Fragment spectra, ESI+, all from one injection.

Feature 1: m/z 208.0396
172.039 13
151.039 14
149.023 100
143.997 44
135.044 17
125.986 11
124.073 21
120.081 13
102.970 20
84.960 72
No formula scored well. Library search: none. Elutes at 1.6 min.

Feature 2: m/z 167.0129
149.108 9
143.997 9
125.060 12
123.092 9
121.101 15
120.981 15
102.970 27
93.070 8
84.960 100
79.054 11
Likely calcium adduct ion: CaC5H7N2O2+. This scan alone may not settle the call. (p = 0.87). Elutes at 1.7 min.

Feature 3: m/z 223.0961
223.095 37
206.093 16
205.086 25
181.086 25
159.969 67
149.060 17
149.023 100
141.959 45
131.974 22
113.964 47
C12H15O4+; most likely C12H14O4 as [M+H]+. No structure assigned. Elutes at 1.6 min.

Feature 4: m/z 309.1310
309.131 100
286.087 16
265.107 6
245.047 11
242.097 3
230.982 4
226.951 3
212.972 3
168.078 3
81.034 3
The ion is C14H22NaO6+. This scan alone may not settle the call. Elutes at 1.9 min.

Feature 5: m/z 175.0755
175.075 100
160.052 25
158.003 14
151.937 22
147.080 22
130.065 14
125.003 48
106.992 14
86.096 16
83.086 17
Mass differences fit CO to 147.080. Small ions: 130.065 C9H8N+, 86.096 C5H12N+. Possible markers: 130.065 (indole methylene), 86.096 (leucine or isoleucine immonium). No formula scored well. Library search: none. Elutes at 1.9 min.

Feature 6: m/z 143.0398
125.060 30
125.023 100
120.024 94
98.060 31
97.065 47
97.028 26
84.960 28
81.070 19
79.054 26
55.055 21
Small ions: 98.060 C5H8NO+, 97.065 C6H9O+, 81.070 C6H9+, 79.054 C6H7+. No formula scored well. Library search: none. Elutes at 1.9 min.

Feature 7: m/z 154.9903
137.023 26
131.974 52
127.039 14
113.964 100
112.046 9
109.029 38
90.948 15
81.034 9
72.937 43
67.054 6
Likely iron adduct ion: FeC4H7N2O+. (p = 0.93). Elutes at 1.5 min.

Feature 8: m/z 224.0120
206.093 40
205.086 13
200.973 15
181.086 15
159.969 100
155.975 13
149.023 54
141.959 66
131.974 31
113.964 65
Likely iron adduct ion: FeC7H10N3O2+. (p = 0.88). Elutes at 1.7 min.

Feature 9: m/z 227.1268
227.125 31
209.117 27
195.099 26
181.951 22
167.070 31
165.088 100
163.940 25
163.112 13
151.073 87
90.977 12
Mass differences fit H2O to 209.117, CH2O2 + H2O to 163.112. Small ions: 167.070 C9H11O3+, 163.112 C11H15O+. No formula scored well. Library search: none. Elutes at 1.9 min.

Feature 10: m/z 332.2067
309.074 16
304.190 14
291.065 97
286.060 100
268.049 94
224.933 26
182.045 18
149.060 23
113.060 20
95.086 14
Best ion formula, uncertain: C16H30NO6+. This scan alone may not settle the call. Much of the strong signal is not assigned to this ion. Elutes at 1.9 min.

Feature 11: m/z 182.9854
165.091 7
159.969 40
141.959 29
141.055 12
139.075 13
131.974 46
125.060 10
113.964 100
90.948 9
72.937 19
Reads as inorganic or metal-containing ion. (p = 0.80). Elutes at 1.9 min.

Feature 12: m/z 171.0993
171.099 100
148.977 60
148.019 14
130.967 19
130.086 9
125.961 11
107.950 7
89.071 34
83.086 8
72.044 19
Small ions: 130.086 C6H12NO2+. No formula scored well. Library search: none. Elutes at 1.7 min.

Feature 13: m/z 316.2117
316.212 100 C16H30NO5+ precursor
299.035 10
287.035 12
216.123 60 C10H18NO4+ (C6H12O lost)
176.092 17 C7H14NO4+ (C9H16O lost)
159.065 13 C7H11O4+ (C9H19NO lost)
123.117 18 C9H15+ (C7H15NO5 lost)
116.107 13 C6H14NO+
102.091 54 C5H12NO+
81.070 5 C6H9+
[M+H]+ of C16H29NO5; best candidate, uncertain: COC(=O)CCC(=O)OCCN1C(C)(C)CC(O)CC1(C)C. (p = 0.59). Elutes at 1.6 min.
Ranked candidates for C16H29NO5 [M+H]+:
  COC(=O)CCC(=O)OCCN1C(C)(C)CC(O)CC1(C)C, p=59%
  C=C(CC(=O)OC)OOCCN1C(C)(C)CC(O)CC1(C)C, p=7%
  COC(=O)CCC(=O)OCCN1C(C)(C)CCC(O)C1(C)C, p=5%
  none of these, p=29%

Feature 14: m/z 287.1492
269.081 5
245.024 4
165.055 18
142.086 8
118.065 9
113.060 100 C6H9O2+ (C8H14O4 lost)
69.034 6 C4H5O+
[M+H]+ of C14H22O6; best candidate, uncertain: C=C(C)C(=O)OCCOCCOCCOC(=O)C(=C)C. This scan alone may not settle the call. (p = 0.59). Elutes at 1.5 min.
Ranked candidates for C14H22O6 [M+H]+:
  C=C(C)C(=O)OCCOCCOCCOC(=O)C(=C)C, p=59%
  none of these, p=41%

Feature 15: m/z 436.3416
288.052 5
270.043 4
167.034 5 C8H7O4+
149.023 100 C8H5O3+
71.086 14 C5H11+
57.070 12 C4H9+
C26H46NO4+; most likely C26H42O4 as [M+NH4]+. No structure assigned. (p = 0.91). Elutes at 1.9 min.
Ranked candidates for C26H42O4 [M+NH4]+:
  Dinonyl phthalate, CCCCCCCCCOC(=O)c1ccccc1C(=O)OCCCCCCCCC, p=11%
  Octyl decyl phthalate, CCCCCCCCCCOC(=O)c1ccccc1C(=O)OCCCCCCCC, p=5%
  1-O-heptyl 2-O-undecyl benzene-1,2-dicarboxylate, CCCCCCCCCCCOC(=O)c1ccccc1C(=O)OCCCCCCC, p=4%
  bis(2-ethylheptyl) benzene-1,2-dicarboxylate, CCCCCC(CC)COC(=O)c1ccccc1C(=O)OCC(CC)CCCCC, p=3%
  none of these, p=77%

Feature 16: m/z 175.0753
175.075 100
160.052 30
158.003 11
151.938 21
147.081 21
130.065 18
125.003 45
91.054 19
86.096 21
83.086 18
Mass differences fit CO to 147.081. Small ions: 130.065 C9H8N+, 91.054 C7H7+, 86.096 C5H12N+. Possible markers: 130.065 (indole methylene), 91.054 (benzyl or tropylium), 86.096 (leucine or isoleucine immonium). No formula scored well. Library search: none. Elutes at 1.6 min.

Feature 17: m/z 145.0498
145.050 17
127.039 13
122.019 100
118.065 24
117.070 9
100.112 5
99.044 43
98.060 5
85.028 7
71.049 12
The ion is C6H9O4+. Elutes at 1.5 min.

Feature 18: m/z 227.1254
227.124 10 C10H20NaO4+ precursor
209.117 8
197.115 6 C9H18NaO3+ (CH2O lost)
195.099 23 C9H16NaO3+ (CH4O lost)
181.951 7
167.070 7
165.088 100 C8H14NaO2+ (C2H6O2 lost)
163.940 8
151.073 86 C7H12NaO2+ (C3H8O2 lost)
110.060 5
Best ion formula, uncertain: C10H20NaO4+. This spectrum alone may not be enough to confirm it. (p = 0.67). Elutes at 1.7 min.

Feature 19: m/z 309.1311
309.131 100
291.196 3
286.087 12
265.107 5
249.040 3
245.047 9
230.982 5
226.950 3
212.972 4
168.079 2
The ion is C14H22NaO6+. Another ion of the same compound would help confirm this. Elutes at 1.5 min.

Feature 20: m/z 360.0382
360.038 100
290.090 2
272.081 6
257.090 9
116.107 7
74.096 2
Small ions: 116.107 C6H14NO+, 74.096 C4H12N+. No formula scored well. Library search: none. Elutes at 1.7 min.

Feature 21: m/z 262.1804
262.180 100 C16H24NO2+ precursor
245.226 5
245.093 17
216.018 9
203.082 12
175.087 10
147.117 5 C11H15+ (C5H9NO2 lost)
124.039 10 C6H6NO2+ (C10H18 lost)
91.054 7 C7H7+ (C9H17NO2 lost)
81.070 6 C6H9+ (C10H15NO2 lost)
The ion is C16H24NO2+. This scan alone may not settle the call. (p = 0.91). Elutes at 1.7 min.

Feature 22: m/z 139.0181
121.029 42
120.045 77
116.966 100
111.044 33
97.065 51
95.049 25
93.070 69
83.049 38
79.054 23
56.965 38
No formula scored well. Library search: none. Elutes at 1.5 min.

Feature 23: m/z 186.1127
167.107 57
123.117 30
121.101 91
102.091 65 C5H12NO+ (C4H4O2 lost)
102.055 60 C4H8NO2+ (C5H8O lost)
93.070 21 C7H9+ (C2H7NO3 lost)
85.028 33 C4H5O2+ (C5H11NO lost)
81.070 100 C6H9+ (C3H7NO3 lost)
67.054 28 C5H7+ (C4H9NO3 lost)
57.070 73 C4H9+ (C5H7NO3 lost)
C9H16NO3+; most likely C9H15NO3 as [M+H]+. No structure assigned. This scan alone may not settle the call. (p = 0.77). Elutes at 1.8 min.
Ranked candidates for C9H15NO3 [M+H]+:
  CC(=O)CC(=O)NC(=O)CC(C)C (in silico), p=6%
  2-methyl-N-(3-oxobutanoyl)butanamide, CCC(C)C(=O)NC(=O)CC(C)=O, p=5%
  N-(3-oxobutanoyl)pentanamide, CCCCC(=O)NC(=O)CC(C)=O, p=4%
  none of these, p=85%

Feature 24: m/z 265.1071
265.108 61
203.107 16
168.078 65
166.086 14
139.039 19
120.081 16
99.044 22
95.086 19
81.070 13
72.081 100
Small ions: 139.039 C7H7O3+, 120.081 C8H10N+, 99.044 C5H7O2+, 95.086 C7H11+, 81.070 C6H9+, 72.081 C4H10N+. Possible markers: 120.081 (phenylalanine immonium). No formula scored well. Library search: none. Elutes at 1.9 min.

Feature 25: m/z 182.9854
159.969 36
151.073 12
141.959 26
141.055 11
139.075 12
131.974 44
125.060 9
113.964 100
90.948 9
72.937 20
Reads as inorganic or metal-containing ion. (p = 0.80). Elutes at 1.5 min.

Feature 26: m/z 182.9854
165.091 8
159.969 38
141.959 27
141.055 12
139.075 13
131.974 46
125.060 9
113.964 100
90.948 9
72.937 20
Reads as inorganic or metal-containing ion. (p = 0.80). Elutes at 1.7 min.

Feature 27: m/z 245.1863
245.186 9 C12H25N2O3+ precursor
195.099 4
165.089 7
151.073 9
133.101 4 C10H13+ (C2H12N2O3 lost)
95.085 4 C7H11+ (C5H14N2O3 lost)
86.096 100 C5H12N+ (C7H13NO3 lost)
69.070 6 C5H9+ (C7H16N2O3 lost)
[M+H]+ of C12H24N2O3; probably H-Leu-Ile-OH, CCC(C)C(NC(=O)C(N)CC(C)C)C(=O)O or a near isomer. Class: Carboxylic acids and derivatives. (p = 0.71). Elutes at 1.8 min.
Ranked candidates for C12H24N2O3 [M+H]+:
  H-Leu-Ile-OH, CCC(C)C(NC(=O)C(N)CC(C)C)C(=O)O, p=9%
  Leucylleucine, CC(C)CC(N)C(=O)NC(CC(C)C)C(=O)O, p=5%
  H-Ile-Leu-OH, CCC(C)C(N)C(=O)NC(CC(C)C)C(=O)O, p=5%
  Isoleucylisoleucine, CCC(C)C(N)C(=O)NC(C(=O)O)C(C)CC, p=4%
  none of these, p=77%

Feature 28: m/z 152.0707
152.070 19 C8H10NO2+ precursor
135.080 9
129.979 9
111.968 14
111.044 18 C6H7O2+ (C2H3N lost)
110.060 100 C6H8NO+ (C2H2O lost)
107.086 12
93.070 8 C7H9+ (CHNO2 lost)
83.049 8 C5H7O+ (C3H3NO lost)
79.054 9 C6H7+ (C2H3NO2 lost)
C8H10NO2+; most likely C8H9NO2 as [M+H]+. No structure assigned. (p = 0.82). Elutes at 1.8 min.
Ranked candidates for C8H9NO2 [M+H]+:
  Acetaminophen, CC(=O)Nc1ccc(O)cc1, p=30%
  3-Acetamidophenol, CC(=O)Nc1cccc(O)c1, p=17%
  none of these, p=53%

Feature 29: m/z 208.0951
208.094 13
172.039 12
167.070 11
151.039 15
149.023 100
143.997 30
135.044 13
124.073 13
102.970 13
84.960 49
Best ion formula, uncertain: C9H15NNaO3+. This spectrum alone may not be enough to confirm it. Much of the strong signal is not assigned to this ion. Elutes at 1.6 min.

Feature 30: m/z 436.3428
297.759 6
288.052 8
278.694 7
270.040 8
167.033 8 C8H7O4+
149.023 100 C8H5O3+
111.149 6
103.061 9
71.086 15 C5H11+
57.070 13 C4H9+
C26H46NO4+; most likely C26H42O4 as [M+NH4]+. No structure assigned. Class: Benzene and substituted derivatives. (p = 0.80). Elutes at 1.5 min.
Ranked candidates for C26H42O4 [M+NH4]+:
  Dinonyl phthalate, CCCCCCCCCOC(=O)c1ccccc1C(=O)OCCCCCCCCC, p=13%
  Di(2,6-dimethyl-4-heptyl) phthalate, CC(C)CC(CC(C)C)OC(=O)c1ccccc1C(=O)OC(CC(C)C)CC(C)C, p=4%
  none of these, p=83%

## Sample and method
Organism or sample type: Alternaria
Mass spectrometer: Q Exactive
Study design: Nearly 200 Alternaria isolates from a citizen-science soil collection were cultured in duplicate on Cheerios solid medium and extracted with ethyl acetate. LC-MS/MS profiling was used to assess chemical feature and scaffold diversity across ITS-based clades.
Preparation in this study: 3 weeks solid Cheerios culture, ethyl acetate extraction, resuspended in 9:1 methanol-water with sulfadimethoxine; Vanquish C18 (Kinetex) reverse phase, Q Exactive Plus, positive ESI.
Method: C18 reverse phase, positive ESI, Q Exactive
Material: fungal culture extract
Time: 3 weeks
Extract: ethyl acetate
Dataset: Chemical and Genetic Fungal Diversity
